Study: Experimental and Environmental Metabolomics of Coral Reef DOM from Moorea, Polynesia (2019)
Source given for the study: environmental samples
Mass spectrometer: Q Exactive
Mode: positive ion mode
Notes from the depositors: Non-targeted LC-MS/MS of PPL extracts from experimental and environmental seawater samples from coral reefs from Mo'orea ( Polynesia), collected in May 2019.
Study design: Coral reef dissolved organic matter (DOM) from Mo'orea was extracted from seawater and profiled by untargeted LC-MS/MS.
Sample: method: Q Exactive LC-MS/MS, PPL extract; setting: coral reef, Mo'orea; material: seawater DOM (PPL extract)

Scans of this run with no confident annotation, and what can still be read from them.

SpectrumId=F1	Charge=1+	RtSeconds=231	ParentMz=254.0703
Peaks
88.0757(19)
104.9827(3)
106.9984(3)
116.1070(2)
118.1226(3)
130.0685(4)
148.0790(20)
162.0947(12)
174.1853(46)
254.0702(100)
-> Small ions: 118.1226 C6H16NO+, 116.1070 C6H14NO+, 88.0757 C4H10NO+. Formula: undetermined. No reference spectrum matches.

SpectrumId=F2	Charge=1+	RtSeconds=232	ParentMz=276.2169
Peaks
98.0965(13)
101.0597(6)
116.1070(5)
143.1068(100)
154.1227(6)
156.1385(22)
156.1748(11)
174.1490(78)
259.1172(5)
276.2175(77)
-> Best ion formula, uncertain: C14H30NO4+. (p = 0.75).
Peak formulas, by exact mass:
- m/z 98.0965 C6H12N+ (loss of C8H18O4)
- m/z 101.0597 C5H9O2+ (loss of C9H21NO2)
- m/z 116.1070 C6H14NO+ (loss of C8H16O3)
- m/z 143.1068 C8H15O2+ (loss of C6H15NO2)
- m/z 156.1385 C9H18NO+ (loss of C5H12O3)
- m/z 156.1748 C10H22N+ (loss of C4H8O4)
- m/z 174.1490 C9H20NO2+ (loss of C5H10O2)
- m/z 276.2175 C14H30NO4+ (precursor)

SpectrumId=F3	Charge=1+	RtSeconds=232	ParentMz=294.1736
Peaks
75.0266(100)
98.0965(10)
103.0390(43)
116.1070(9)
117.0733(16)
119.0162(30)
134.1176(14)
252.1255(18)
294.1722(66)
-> Ranked ion formulas (unconfirmed): C13H28NO4S+ 0.82. The first would be C13H27NO4S as [M+H]+. If C13H28NO4S+: fragments: 134.1176 C6H16NO2+, 119.0162 C4H7O2S+, 117.0733 C6H13S+, 116.1070 C6H14NO+, 103.0390 C4H7O3+, 98.0965 C6H12N+, 75.0266 C3H7S+. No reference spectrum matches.

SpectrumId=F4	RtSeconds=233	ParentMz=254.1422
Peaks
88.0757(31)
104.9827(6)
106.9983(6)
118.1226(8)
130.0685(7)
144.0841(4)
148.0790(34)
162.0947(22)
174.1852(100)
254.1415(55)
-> Losses from the precursor: SO3 to 174.1852. Ranked ion formulas (unconfirmed): C10H24NO4S+ 0.71. If C10H24NO4S+: assigned ions: 174.1852 C10H24NO+, 162.0947 C7H16NOS+, 148.0790 C6H14NOS+, 144.0841 C7H14NS+, 130.0685 C6H12NS+, 118.1226 C6H16NO+, 88.0757 C4H10NO+. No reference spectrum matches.

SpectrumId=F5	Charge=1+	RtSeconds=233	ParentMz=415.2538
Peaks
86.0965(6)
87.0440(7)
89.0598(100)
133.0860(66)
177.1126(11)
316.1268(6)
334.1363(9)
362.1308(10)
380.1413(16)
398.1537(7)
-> [M+H]+ of C18H38O10, probably Nonaethylene glycol, OCCOCCOCCOCCOCCOCCOCCOCCOCCO. (p = 0.80).
Peak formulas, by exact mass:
- m/z 87.0440 C4H7O2+
- m/z 89.0598 C4H9O2+ (*CCOCCO)
- m/z 133.0860 C6H13O3+ (*CCOCCOCCO)
- m/z 177.1126 C8H17O4+ (*CCOCCOCCOCCO)
Chance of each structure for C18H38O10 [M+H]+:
- Nonaethylene glycol, OCCOCCOCCOCCOCCOCCOCCOCCOCCO 80%
- not listed 20%

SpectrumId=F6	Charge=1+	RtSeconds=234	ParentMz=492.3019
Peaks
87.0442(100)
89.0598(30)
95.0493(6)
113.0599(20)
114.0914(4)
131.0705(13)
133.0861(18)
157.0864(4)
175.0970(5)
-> Tentatively OCCOCCOCCOCCOCCOOCCOCCOCCOCCOCCO or a related isomer (C20H42O12, [M+NH4]+). (p = 0.52).
Peak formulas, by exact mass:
- m/z 87.0442 C4H7O2+
- m/z 89.0598 C4H9O2+
- m/z 95.0493 C6H7O+
- m/z 113.0599 C6H9O2+
- m/z 131.0705 C6H11O3+
- m/z 133.0861 C6H13O3+
- m/z 157.0864 C8H13O3+
- m/z 175.0970 C8H15O4+
Chance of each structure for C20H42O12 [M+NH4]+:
- OCCOCCOCCOCCOCCOOCCOCCOCCOCCOCCO 20%
- not listed 80%

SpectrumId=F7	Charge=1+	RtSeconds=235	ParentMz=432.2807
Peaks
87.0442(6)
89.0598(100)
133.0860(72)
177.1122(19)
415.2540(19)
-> [M+NH4]+ of C18H38O10, probably Nonaethylene glycol, OCCOCCOCCOCCOCCOCCOCCOCCOCCO. Likely class: Organooxygen compounds. (p = 0.88).
Peak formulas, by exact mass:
- m/z 87.0442 C4H7O2+
- m/z 89.0598 C4H9O2+ (*CCOCCO)
- m/z 133.0860 C6H13O3+ (*CCOCCOCCO)
- m/z 177.1122 C8H17O4+ (*CCOCCOCCOCCO)
- m/z 415.2540 C18H39O10+ (loss of NH3)
Chance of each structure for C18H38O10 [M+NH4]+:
- Nonaethylene glycol, OCCOCCOCCOCCOCCOCCOCCOCCOCCO 88%
- not listed 12%

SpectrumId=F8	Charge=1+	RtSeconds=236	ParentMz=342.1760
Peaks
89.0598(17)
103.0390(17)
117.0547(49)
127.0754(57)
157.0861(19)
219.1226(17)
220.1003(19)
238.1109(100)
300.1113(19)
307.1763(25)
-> Likely formula C13H24O9 ([M+NH4]+, ion C13H28NO9+). This scan alone may not settle the call. (p = 0.91).
Peak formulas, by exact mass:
- m/z 89.0598 C4H9O2+
- m/z 103.0390 C4H7O3+
- m/z 117.0547 C5H9O3+
- m/z 127.0754 C7H11O2+
- m/z 157.0861 C8H13O3+ (loss of C5H15NO6)
- m/z 219.1226 C10H19O5+ (loss of C3H9NO4)
Chance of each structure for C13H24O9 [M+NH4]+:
- COC(=O)COCCOCCOCCOCCOCC(=O)O 44%
- not listed 56%
